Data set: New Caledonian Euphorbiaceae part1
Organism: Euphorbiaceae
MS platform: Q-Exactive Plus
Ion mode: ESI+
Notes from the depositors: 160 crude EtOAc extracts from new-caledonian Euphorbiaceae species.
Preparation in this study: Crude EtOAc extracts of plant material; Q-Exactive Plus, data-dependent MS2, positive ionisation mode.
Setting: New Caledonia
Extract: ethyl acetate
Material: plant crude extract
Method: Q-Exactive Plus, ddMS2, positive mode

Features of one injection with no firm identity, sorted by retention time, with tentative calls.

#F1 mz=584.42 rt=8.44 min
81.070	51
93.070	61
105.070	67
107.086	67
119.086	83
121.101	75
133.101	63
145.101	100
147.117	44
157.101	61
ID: Small ions: 157.101 C12H13+, 145.101 C11H13+, 119.086 C9H11+, 107.086 C8H11+, 105.070 C8H9+, 93.070 C7H9+, 81.070 C6H9+.

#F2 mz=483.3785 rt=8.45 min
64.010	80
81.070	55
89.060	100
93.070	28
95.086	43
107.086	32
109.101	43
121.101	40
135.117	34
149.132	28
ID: Small ions: 149.132 C11H17+, 109.101 C8H13+, 107.086 C8H11+, 95.086 C7H11+, 93.070 C7H9+, 89.060 C4H9O2+, 81.070 C6H9+. Commonly read as 89.060 (polyethylene glycol unit), though other structures fit.

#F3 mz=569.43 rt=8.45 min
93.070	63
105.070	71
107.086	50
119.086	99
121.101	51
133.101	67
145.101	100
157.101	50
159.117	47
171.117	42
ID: Small ions: 171.117 C13H15+, 159.117 C12H15+, 157.101 C12H13+, 145.101 C11H13+, 119.086 C9H11+, 107.086 C8H11+, 105.070 C8H9+, 93.070 C7H9+.

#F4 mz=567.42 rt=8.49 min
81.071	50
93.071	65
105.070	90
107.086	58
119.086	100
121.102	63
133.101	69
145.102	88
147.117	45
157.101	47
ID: Small ions: 157.101 C12H13+, 145.102 C11H13+, 119.086 C9H11+, 107.086 C8H11+, 105.070 C8H9+, 93.071 C7H9+, 81.071 C6H9+.

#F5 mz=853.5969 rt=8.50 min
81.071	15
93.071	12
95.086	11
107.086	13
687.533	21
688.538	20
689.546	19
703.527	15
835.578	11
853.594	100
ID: Small ions: 107.086 C8H11+, 93.071 C7H9+.

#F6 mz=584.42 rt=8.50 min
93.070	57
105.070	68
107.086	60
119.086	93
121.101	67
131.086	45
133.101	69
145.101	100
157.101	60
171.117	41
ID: Small ions: 171.117 C13H15+, 157.101 C12H13+, 145.101 C11H13+, 131.086 C10H11+, 119.086 C9H11+, 107.086 C8H11+, 105.070 C8H9+, 93.070 C7H9+.

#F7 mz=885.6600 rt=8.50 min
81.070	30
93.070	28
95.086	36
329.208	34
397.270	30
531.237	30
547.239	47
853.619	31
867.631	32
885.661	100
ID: Small ions: 95.086 C7H11+, 93.070 C7H9+, 81.070 C6H9+.

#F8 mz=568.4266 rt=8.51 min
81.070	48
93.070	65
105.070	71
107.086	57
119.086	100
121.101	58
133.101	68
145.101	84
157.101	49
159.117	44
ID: Small ions: 159.117 C12H15+, 157.101 C12H13+, 145.101 C11H13+, 119.086 C9H11+, 107.086 C8H11+, 105.070 C8H9+, 93.070 C7H9+, 81.070 C6H9+.

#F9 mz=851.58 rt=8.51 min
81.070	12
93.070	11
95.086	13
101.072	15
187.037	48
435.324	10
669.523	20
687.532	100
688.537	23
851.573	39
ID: Small ions: 101.072 C4H9N2O+, 95.086 C7H11+, 93.070 C7H9+, 81.070 C6H9+.

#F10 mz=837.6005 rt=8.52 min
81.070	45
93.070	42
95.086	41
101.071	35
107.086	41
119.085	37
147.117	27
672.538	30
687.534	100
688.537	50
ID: Small ions: 119.085 C9H11+, 107.086 C8H11+, 101.071 C4H9N2O+, 95.086 C7H11+, 93.070 C7H9+, 81.070 C6H9+.

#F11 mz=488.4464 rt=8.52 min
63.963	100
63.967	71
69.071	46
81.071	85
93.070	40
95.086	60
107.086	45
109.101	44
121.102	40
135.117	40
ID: Small ions: 109.101 C8H13+, 107.086 C8H11+, 95.086 C7H11+, 93.070 C7H9+, 81.071 C6H9+, 69.071 C5H9+.

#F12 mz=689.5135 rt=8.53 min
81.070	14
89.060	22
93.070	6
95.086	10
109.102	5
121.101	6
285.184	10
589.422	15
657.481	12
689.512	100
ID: Small ions: 109.102 C8H13+, 95.086 C7H11+, 93.070 C7H9+, 89.060 C4H9O2+, 81.070 C6H9+. Commonly read as 89.060 (polyethylene glycol unit), though other structures fit.

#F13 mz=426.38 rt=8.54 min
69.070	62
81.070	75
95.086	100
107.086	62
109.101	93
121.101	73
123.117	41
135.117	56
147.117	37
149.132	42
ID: Small ions: 149.132 C11H17+, 123.117 C9H15+, 109.101 C8H13+, 107.086 C8H11+, 95.086 C7H11+, 81.070 C6H9+, 69.070 C5H9+.

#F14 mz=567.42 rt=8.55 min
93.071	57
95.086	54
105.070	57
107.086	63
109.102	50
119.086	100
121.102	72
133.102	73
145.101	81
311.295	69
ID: Small ions: 145.101 C11H13+, 119.086 C9H11+, 109.102 C8H13+, 107.086 C8H11+, 105.070 C8H9+, 95.086 C7H11+, 93.071 C7H9+.

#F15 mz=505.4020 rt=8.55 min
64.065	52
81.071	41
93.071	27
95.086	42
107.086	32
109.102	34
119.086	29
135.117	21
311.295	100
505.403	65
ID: Small ions: 119.086 C9H11+, 109.102 C8H13+, 107.086 C8H11+, 95.086 C7H11+, 93.071 C7H9+, 81.071 C6H9+.

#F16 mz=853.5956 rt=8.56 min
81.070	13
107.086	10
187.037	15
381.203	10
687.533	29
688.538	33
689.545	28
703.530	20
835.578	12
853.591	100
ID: Small ions: 107.086 C8H11+, 81.070 C6H9+.

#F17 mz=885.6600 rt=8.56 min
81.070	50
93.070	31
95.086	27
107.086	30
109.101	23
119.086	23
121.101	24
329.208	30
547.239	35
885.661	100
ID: Small ions: 119.086 C9H11+, 109.101 C8H13+, 107.086 C8H11+, 95.086 C7H11+, 93.070 C7H9+, 81.070 C6H9+.

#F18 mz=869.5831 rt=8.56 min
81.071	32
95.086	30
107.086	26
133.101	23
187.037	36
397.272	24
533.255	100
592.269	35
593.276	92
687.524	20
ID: Small ions: 107.086 C8H11+, 95.086 C7H11+.

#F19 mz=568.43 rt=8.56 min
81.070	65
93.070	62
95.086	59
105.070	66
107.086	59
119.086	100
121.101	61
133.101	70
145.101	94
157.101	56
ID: Small ions: 157.101 C12H13+, 145.101 C11H13+, 119.086 C9H11+, 107.086 C8H11+, 105.070 C8H9+, 95.086 C7H11+, 93.070 C7H9+, 81.070 C6H9+.

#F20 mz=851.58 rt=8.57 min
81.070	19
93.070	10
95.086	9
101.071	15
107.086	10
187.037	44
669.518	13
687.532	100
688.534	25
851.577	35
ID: Small ions: 107.086 C8H11+, 101.071 C4H9N2O+, 95.086 C7H11+, 93.070 C7H9+, 81.070 C6H9+.

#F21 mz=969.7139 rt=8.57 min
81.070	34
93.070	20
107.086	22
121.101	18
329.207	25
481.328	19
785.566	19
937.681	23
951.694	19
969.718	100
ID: Small ions: 107.086 C8H11+, 93.070 C7H9+, 81.070 C6H9+.

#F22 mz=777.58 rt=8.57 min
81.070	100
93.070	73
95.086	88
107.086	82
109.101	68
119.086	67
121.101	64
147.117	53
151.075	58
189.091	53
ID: Small ions: 119.086 C9H11+, 109.101 C8H13+, 107.086 C8H11+, 95.086 C7H11+, 93.070 C7H9+, 81.070 C6H9+.

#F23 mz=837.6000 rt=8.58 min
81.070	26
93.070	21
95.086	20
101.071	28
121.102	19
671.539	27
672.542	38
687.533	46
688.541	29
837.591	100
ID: Small ions: 101.071 C4H9N2O+, 95.086 C7H11+, 93.070 C7H9+, 81.070 C6H9+.

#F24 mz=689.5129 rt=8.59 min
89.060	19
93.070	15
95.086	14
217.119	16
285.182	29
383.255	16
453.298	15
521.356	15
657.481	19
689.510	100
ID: Small ions: 95.086 C7H11+, 93.070 C7H9+, 89.060 C4H9O2+. Commonly read as 89.060 (polyethylene glycol unit), though other structures fit.

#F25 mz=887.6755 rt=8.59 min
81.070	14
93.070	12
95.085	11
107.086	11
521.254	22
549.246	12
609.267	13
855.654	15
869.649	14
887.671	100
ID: Small ions: 107.086 C8H11+, 95.085 C7H11+, 93.070 C7H9+, 81.070 C6H9+.

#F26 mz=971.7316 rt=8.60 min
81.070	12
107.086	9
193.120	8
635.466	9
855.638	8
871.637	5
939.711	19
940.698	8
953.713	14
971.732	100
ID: Small ions: 107.086 C8H11+, 81.070 C6H9+.

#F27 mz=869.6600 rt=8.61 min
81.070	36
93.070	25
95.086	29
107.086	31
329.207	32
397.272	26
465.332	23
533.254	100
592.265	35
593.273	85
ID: Small ions: 107.086 C8H11+, 95.086 C7H11+, 93.070 C7H9+, 81.070 C6H9+.

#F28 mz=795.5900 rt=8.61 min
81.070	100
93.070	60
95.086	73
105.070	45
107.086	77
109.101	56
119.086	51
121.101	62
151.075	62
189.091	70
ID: Small ions: 119.086 C9H11+, 109.101 C8H13+, 107.086 C8H11+, 105.070 C8H9+, 95.086 C7H11+, 93.070 C7H9+, 81.070 C6H9+.

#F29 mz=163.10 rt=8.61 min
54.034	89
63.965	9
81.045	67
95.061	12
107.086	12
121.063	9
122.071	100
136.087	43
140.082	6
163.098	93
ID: Small ions: 107.086 C8H11+, 81.045 C4H5N2+, 54.034 C3H4N+.

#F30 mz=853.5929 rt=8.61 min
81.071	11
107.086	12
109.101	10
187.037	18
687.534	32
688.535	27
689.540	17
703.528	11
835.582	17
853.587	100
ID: Small ions: 109.101 C8H13+, 107.086 C8H11+, 81.071 C6H9+.

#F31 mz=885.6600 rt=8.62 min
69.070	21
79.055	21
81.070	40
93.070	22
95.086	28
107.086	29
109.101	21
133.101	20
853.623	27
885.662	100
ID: Small ions: 109.101 C8H13+, 107.086 C8H11+, 95.086 C7H11+, 93.070 C7H9+, 81.070 C6H9+, 79.055 C6H7+, 69.070 C5H9+.

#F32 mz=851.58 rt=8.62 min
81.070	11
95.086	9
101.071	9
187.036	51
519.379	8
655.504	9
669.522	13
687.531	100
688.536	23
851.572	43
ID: Small ions: 101.071 C4H9N2O+, 95.086 C7H11+, 81.070 C6H9+.

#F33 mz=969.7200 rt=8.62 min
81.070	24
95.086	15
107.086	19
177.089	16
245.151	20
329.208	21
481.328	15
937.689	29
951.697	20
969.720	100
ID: Small ions: 107.086 C8H11+, 95.086 C7H11+, 81.070 C6H9+.

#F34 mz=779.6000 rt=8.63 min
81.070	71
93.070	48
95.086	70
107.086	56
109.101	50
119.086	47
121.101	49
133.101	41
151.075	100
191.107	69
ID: Small ions: 119.086 C9H11+, 109.101 C8H13+, 107.086 C8H11+, 95.086 C7H11+, 93.070 C7H9+, 81.070 C6H9+.
